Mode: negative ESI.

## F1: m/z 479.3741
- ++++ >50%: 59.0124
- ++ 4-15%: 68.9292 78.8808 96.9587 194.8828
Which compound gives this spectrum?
Ion formula probably C29H51O5-. A better scan would help confirm this. RT 166 s. Energy setting: 32.5.

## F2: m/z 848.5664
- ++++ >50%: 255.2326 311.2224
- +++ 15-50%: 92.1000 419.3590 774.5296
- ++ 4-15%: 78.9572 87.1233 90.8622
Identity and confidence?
Composition C44H83NO12P-; not identified further. Likely class: Glycerophospholipids. RT 168 s. Energy setting: 32.5.
Assigned peaks: 255.2326 = C16H31O2- | 311.2224 = C18H31O4-

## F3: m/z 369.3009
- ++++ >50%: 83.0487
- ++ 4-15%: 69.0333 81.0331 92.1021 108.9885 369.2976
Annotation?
Ion C22H41O4-, likely [M-H]- of C22H42O4; structure open. Some main peaks are unassigned, so the spectrum may be mixed. RT 169 s. Energy setting: 32.5.

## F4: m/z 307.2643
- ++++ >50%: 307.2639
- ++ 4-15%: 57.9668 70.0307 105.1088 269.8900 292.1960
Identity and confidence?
Ion formula probably C20H35O2-. RT 169 s. Energy setting: 32.5.

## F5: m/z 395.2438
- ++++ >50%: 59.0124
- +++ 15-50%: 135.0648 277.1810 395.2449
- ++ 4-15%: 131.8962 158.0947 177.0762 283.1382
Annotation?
Ion formula probably C22H35O6-. A better scan would help confirm this. RT 172 s. Energy setting: 32.5.

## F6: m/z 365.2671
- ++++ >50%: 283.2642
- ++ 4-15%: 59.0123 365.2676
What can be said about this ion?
Ion formula probably C20H38NaO4-. This ion alone may not settle the call. RT 174 s. Energy setting: 32.5.

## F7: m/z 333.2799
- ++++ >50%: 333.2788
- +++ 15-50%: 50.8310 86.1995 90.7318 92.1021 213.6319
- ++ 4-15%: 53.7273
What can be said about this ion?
Ion formula probably C22H37O2-. A better scan would help confirm this. RT 174 s. Energy setting: 32.5.

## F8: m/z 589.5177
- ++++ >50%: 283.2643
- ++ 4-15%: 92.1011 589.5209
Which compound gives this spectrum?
Composition C36H70NaO4-; not identified further. This ion alone may not settle the call. RT 174 s. Energy setting: 32.5.

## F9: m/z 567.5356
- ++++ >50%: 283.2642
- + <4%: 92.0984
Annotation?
Composition C36H71O4-; not identified further. RT 174 s. Energy setting: 32.5.

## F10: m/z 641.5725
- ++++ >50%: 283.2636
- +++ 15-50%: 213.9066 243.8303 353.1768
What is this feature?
Ion formula probably C39H77O6-. RT 175 s. Energy setting: 32.5.
Assigned peaks: 283.2636 = C18H35O2-

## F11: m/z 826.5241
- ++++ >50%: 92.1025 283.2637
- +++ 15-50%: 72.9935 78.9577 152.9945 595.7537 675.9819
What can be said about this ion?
Ion formula probably C44H77NO11P-. RT 176 s. Energy setting: 32.5.

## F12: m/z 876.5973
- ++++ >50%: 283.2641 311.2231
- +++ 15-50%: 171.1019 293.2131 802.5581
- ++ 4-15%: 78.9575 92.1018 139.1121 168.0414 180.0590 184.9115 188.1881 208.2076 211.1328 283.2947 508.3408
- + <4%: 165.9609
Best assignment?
Composition C46H87NO12P-; not identified further. Likely class: Glycerophospholipids. RT 179 s. Energy setting: 32.5.
Assigned peaks: 139.1121 = C9H15O- | 171.1019 = C9H15O3- | 211.1328 = C12H19O3- | 283.2641 = C18H35O2- | 293.2131 = C21H27N-• | 802.5581 = C43H81NO10P- (loss of C3H6O2)

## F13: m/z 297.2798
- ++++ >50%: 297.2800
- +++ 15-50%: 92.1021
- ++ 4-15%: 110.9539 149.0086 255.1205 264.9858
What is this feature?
Composition C19H37O2-; not identified further. RT 179 s. Energy setting: 32.5.

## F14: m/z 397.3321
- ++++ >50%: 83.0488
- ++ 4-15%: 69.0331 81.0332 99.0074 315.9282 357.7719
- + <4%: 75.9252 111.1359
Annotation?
Ion C24H45O4-, likely [M-H]- of C24H46O4; structure open. RT 179 s. Energy setting: 32.5.

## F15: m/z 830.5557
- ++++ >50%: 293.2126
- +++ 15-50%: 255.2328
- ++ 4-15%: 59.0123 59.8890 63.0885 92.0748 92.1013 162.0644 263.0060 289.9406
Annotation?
Ion formula probably C44H81NO11P-. A better scan would help confirm this. RT 180 s. Energy setting: 32.5.

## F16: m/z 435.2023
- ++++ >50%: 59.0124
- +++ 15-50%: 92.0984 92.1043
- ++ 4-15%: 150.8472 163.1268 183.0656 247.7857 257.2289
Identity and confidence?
Ion formula probably C23H31O8-. RT 180 s. Energy setting: 32.5.

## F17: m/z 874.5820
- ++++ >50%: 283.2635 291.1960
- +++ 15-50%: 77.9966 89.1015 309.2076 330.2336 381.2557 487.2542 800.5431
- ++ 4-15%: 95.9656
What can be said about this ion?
Ion C46H85NO12P-, likely [M+CH3COO]- of C44H82NO10P; structure open. Likely class: Glycerophospholipids. A better scan would help confirm this. RT 180 s. Energy setting: 32.5.
Assigned peaks: 283.2635 = C18H35O2- | 291.1960 = C18H27O3- | 309.2076 = C21H27NO-• | 381.2557 = C22H38O3P- | 800.5431 = C43H79NO10P- (loss of C3H6O2)

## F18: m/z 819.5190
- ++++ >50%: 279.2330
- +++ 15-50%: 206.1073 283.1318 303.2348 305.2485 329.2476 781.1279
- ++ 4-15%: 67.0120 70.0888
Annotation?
Composition C46H76O10P-; not identified further. RT 184 s. Energy setting: 32.5.

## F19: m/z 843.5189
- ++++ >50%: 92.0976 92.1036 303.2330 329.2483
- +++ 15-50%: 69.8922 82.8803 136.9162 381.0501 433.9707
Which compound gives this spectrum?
Ion formula probably C48H76O10P-. A better scan would help confirm this. Some main peaks are unassigned, so the spectrum may be mixed. RT 185 s. Energy setting: 32.5.

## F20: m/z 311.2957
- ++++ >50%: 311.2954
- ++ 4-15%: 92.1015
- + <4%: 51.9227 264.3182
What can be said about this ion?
Ion formula probably C20H39O2-. RT 185 s. Energy setting: 32.5.

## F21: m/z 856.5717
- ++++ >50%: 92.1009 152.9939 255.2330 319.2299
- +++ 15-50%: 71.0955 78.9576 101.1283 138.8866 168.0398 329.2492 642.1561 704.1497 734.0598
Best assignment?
Ion formula probably C46H83NO11P-. A better scan would help confirm this. Some main peaks are unassigned, so the spectrum may be mixed. RT 185 s. Energy setting: 32.5.

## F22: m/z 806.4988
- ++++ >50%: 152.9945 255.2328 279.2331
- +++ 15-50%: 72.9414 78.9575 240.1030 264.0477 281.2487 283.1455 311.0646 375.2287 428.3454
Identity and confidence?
Likely the lipid PS 38:6 (C44H74NO10P, [M-H]-). A better scan would help confirm this. RT 185 s. Energy setting: 32.5.
Assigned peaks: 152.9945 = C3H6O5P- | 240.1030 = C15H14NO2- | 255.2328 = C16H31O2- | 264.0477 = C5H15NO9P- | 283.1455 = C15H24O3P- | 375.2287 = C19H36O5P-

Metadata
Organism or sample type: Homo sapiens
Acquired on: Thermo Q Exactive Orbitrap
Extract: MeOH:MeCN:H2O (5:3:2)
Material: cultured CD34+-derived reticulocytes
Method: lipidomics, negative mode
Title: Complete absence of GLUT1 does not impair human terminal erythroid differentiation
